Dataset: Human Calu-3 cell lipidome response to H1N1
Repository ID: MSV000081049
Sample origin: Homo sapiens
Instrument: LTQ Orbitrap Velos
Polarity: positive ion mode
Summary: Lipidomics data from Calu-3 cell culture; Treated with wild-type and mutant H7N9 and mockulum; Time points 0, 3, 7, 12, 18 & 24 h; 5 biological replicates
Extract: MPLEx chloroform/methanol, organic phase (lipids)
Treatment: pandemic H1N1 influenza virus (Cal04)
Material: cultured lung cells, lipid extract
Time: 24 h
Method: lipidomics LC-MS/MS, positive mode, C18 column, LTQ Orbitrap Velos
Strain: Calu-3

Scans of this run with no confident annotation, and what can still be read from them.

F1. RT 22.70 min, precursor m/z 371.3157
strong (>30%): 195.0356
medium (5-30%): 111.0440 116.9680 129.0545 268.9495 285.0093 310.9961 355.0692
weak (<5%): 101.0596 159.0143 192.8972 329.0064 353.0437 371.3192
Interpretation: Best ion formula, uncertain: C22H43O4+. Some main peaks are unassigned, so the spectrum may be mixed.

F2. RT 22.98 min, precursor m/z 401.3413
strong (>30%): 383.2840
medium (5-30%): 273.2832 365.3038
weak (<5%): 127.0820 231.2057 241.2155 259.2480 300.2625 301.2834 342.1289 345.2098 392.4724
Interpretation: Ion formula C27H45O2+; adduct and structure open. A better scan would help confirm this. Some main peaks are unassigned, so the spectrum may be mixed.

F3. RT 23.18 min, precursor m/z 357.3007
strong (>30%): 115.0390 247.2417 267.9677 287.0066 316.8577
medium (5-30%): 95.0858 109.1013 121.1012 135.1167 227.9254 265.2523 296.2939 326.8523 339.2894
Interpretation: C21H41O4+; most likely C21H40O4 as [M+H]+. No structure assigned.

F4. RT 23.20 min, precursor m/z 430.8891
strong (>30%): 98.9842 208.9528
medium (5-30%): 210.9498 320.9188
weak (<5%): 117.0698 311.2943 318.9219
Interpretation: Likely inorganic or metal-containing ion. (p = 0.80)

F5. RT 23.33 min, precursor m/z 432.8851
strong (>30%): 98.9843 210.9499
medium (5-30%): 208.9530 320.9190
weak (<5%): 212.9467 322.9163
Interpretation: Likely inorganic or metal-containing ion. (p = 0.80)

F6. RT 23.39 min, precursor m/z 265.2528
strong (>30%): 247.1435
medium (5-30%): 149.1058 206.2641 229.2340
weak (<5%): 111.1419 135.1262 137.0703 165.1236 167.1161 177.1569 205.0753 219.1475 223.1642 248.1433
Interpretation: Ion formula C18H33O+; adduct and structure open. A better scan would help confirm this. Some main peaks are unassigned, so the spectrum may be mixed.

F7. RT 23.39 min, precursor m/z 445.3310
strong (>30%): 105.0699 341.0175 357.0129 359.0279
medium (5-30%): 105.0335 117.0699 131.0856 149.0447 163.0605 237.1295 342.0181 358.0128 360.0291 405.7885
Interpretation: Likely siloxane background ion. (p = 0.95)

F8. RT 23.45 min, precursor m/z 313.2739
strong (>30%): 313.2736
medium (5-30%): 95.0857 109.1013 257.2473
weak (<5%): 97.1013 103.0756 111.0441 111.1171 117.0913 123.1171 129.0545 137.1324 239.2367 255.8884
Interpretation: Likely the lipid MG 16:0 (C19H38O4, [M+H-H2O]+). (p = 0.73).
Assigned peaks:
- 313.2736 = C19H37O3+ precursor
- 257.2473 = C16H33O2+ (loss of C3H4O)
- 239.2367 = C16H31O+ (loss of C3H6O2)
- 137.1324 = C10H17+
- 129.0545 = C6H9O3+
- 123.1171 = C9H15+
- 117.0913 = C6H13O2+
- 111.1171 = C8H15+
- 111.0441 = C6H7O2+
- 109.1013 = C8H13+
- 103.0756 = C5H11O2+
- 97.1013 = C7H13+
- 95.0857 = C7H11+

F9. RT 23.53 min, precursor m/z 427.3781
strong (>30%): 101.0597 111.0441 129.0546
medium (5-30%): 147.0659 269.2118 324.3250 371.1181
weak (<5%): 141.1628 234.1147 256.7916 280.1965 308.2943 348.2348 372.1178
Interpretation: C26H51O4+; most likely C26H50O4 as [M+H]+. No structure assigned. Class: Fatty Acyls. (p = 0.97).
Assigned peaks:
- 269.2118 = C16H29O3+
- 147.0659 = C6H11O4+
- 129.0546 = C6H9O3+
- 111.0441 = C6H7O2+
- 101.0597 = C5H9O2+
Ranked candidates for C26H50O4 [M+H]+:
- bis(8-methylnonyl) hexanedioate, CC(C)CCCCCCCOC(=O)CCCCC(=O)OCCCCCCCC(C)C 0.21
- didecyl hexanedioate, CCCCCCCCCCOC(=O)CCCCC(=O)OCCCCCCCCCC 0.08
- bis(5-methyl-2-propan-2-ylhexyl) hexanedioate, CC(C)CCC(COC(=O)CCCCC(=O)OCC(CCC(C)C)C(C)C)C(C)C 0.03
- not listed 0.68

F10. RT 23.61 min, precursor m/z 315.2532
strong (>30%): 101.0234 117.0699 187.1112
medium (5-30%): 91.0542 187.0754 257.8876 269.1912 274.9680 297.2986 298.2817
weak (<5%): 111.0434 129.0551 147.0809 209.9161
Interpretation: Low-mass fragments fit 101.0234 C4H5O3+, 91.0542 C7H7+.

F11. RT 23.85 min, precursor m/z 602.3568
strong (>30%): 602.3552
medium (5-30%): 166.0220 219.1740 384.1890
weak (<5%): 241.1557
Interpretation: [M+Na]+ of C34H49N3O5, probably Cn1c(=O)n(Cc2cc(C(C)(C)C)c(O)c(C(C)(C)C)c2)c(=O)n(Cc2cc(C(C)(C)C)c(O)c(C(C)(C)C)c2)c1=O. Class: Benzene and substituted derivatives. (p = 0.77).
Assigned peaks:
- 602.3552 = C34H49N3NaO5+ precursor
- 384.1890 = C19H27N3NaO4+
- 219.1740 = C15H23O+ from *Cc1cc(C(C)(C)C)c(O)c(C(C)(C)C)c1
- 166.0220 = C4H5N3NaO3+
Ranked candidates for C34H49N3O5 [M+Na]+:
- Cn1c(=O)n(Cc2cc(C(C)(C)C)c(O)c(C(C)(C)C)c2)c(=O)n(Cc2cc(C(C)(C)C)c(O)c(C(C)(C)C)c2)c1=O 0.77
- not listed 0.23

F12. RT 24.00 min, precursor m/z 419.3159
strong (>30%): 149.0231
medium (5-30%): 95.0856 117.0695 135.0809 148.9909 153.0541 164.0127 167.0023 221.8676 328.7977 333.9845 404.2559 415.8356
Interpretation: Best ion formula, uncertain: C26H43O4+. Class: Benzene and substituted derivatives. (p = 0.81).
Assigned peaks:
- 153.0541 = C8H9O3+
- 149.0231 = C8H5O3+
- 135.0809 = C9H11O+
- 117.0695 = C9H9+
- 95.0856 = C7H11+

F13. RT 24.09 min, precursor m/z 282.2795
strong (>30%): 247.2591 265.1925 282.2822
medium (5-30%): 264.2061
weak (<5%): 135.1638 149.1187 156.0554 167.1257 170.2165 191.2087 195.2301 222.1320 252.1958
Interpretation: Ion formula C18H36NO+; adduct and structure open. A better scan would help confirm this. Some main peaks are unassigned, so the spectrum may be mixed.

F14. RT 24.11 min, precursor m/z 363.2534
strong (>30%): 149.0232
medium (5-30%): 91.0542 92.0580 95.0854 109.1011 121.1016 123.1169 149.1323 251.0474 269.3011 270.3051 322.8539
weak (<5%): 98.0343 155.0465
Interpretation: Best ion formula, uncertain: C22H35O4+. A better scan would help confirm this. (p = 0.88).
Assigned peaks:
- 149.1323 = C11H17+
- 149.0232 = C8H5O3+
- 123.1169 = C9H15+
- 121.1016 = C9H13+
- 109.1011 = C8H13+
- 95.0854 = C7H11+
- 91.0542 = C7H7+

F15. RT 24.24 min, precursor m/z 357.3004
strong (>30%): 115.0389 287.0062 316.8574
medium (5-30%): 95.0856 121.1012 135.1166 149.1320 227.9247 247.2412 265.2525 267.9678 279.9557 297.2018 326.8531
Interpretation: C21H41O4+; most likely C21H40O4 as [M+H]+. No structure assigned.

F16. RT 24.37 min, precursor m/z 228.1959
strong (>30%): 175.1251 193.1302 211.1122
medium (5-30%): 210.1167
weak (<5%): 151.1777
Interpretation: Best ion formula, uncertain: C13H26NO2+. A better scan would help confirm this. Some main peaks are unassigned, so the spectrum may be mixed.

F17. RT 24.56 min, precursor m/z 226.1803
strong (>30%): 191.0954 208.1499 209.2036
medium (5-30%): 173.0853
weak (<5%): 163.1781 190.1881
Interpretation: Ion formula C13H24NO2+; adduct and structure open. A better scan would help confirm this. Some main peaks are unassigned, so the spectrum may be mixed.

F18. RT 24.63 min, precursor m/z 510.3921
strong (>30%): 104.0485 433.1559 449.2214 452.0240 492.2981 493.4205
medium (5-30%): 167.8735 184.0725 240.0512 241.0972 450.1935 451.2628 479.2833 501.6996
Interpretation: Best ion formula, uncertain: C26H57NO6P+.

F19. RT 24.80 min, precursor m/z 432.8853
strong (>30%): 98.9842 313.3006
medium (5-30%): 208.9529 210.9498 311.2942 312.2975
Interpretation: Likely inorganic or metal-containing ion. (p = 0.80)

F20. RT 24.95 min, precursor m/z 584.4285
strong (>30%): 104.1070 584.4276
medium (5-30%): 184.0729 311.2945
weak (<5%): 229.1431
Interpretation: Formula candidates: C29H63NO8P+ (91% of fragment height); C34H59NNaO5+ (91% of fragment height). The first would be C29H62NO8P as [M+H]+. If C29H63NO8P+: peaks explained: 311.2945 C20H39O2+, 229.1431 C12H21O4+, 184.0729 C5H15NO4P+, 104.1070 C5H14NO+.

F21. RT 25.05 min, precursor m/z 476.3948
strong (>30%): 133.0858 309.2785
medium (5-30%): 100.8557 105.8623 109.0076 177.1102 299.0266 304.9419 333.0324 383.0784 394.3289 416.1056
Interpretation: Ion formula C26H54NO6+; adduct and structure open. Some main peaks are unassigned, so the spectrum may be mixed.

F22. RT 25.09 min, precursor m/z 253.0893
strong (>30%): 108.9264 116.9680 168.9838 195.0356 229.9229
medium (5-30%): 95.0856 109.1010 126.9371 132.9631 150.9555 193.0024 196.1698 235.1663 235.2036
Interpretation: Low-mass fragments fit 109.1010 C8H13+, 95.0856 C7H11+.

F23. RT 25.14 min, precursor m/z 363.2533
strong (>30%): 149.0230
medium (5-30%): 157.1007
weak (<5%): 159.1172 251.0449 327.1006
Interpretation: Tentatively Diheptyl phthalate, CCCCCCCOC(=O)c1ccccc1C(=O)OCCCCCCC or a related isomer (C22H34O4, [M+H]+). (p = 0.63).
Assigned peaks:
- 157.1007 = C12H13+
- 149.0230 = C8H5O3+
Ranked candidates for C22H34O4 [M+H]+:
- Diisoheptyl phthalate, CC(C)CCCCOC(=O)c1ccccc1C(=O)OCCCCC(C)C 0.08
- Diheptyl phthalate, CCCCCCCOC(=O)c1ccccc1C(=O)OCCCCCCC 0.05
- not listed 0.87

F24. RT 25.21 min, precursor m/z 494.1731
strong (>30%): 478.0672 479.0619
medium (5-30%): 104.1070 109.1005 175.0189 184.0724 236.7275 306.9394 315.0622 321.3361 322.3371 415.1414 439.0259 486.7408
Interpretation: Low-mass fragments fit 109.1005 C8H13+, 104.1070 C5H14NO+.

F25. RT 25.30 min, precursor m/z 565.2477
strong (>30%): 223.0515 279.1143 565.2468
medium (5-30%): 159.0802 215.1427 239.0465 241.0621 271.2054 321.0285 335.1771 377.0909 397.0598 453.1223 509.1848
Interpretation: Best ion formula, uncertain: C29H43O7P2+. (p = 0.58).
Assigned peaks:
- 565.2468 = C29H43O7P2+ precursor
- 509.1848 = C25H35O7P2+ (loss of C4H8)
- 453.1223 = C21H27O7P2+
- 397.0598 = C17H19O7P2+
- 377.0909 = C15H23O7P2+
- 335.1771 = C19H28O3P+
- 321.0285 = C11H15O7P2+
- 279.1143 = C15H20O3P+
- 271.2054 = C19H27O+
- 241.0621 = C11H14O4P+
- 239.0465 = C11H12O4P+
- 223.0515 = C11H12O3P+
- 215.1427 = C15H19O+
- 159.0802 = C11H11O+

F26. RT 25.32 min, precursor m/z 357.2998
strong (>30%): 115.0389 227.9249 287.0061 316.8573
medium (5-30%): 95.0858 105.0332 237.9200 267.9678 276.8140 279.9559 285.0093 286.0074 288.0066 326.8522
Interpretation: Best ion formula, uncertain: C21H41O4+. Some main peaks are unassigned, so the spectrum may be mixed.

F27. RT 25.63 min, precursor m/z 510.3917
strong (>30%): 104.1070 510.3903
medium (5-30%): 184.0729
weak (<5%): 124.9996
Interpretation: Likely the lipid LPC O-18:0 (C26H56NO6P, [M+H]+). (p = 0.75).
Assigned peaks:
- 510.3903 = C26H57NO6P+ precursor
- 184.0729 = C5H15NO4P+
- 104.1070 = C5H14NO+

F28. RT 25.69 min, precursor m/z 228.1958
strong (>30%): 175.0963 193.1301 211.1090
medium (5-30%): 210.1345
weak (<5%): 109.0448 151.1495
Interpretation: Best ion formula, uncertain: C13H26NO2+. A better scan would help confirm this. Some main peaks are unassigned, so the spectrum may be mixed.

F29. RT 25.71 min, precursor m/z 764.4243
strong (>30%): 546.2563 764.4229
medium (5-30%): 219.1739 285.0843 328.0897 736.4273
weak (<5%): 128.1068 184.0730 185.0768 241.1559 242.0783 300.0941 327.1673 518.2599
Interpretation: Best ion formula, uncertain: C44H59N3NaO7+. (p = 0.50).
Assigned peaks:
- 764.4229 = C44H59N3NaO7+ precursor
- 736.4273 = C43H59N3NaO6+ (loss of CO)
- 546.2563 = C29H37N3NaO6+
- 518.2599 = C28H37N3NaO5+
- 328.0897 = C14H15N3NaO5+
- 300.0941 = C13H15N3NaO4+
- 285.0843 = C13H14N2NaO4+
- 219.1739 = C15H23O+
- 184.0730 = C10H11NNaO+
- 128.1068 = C7H14NO+
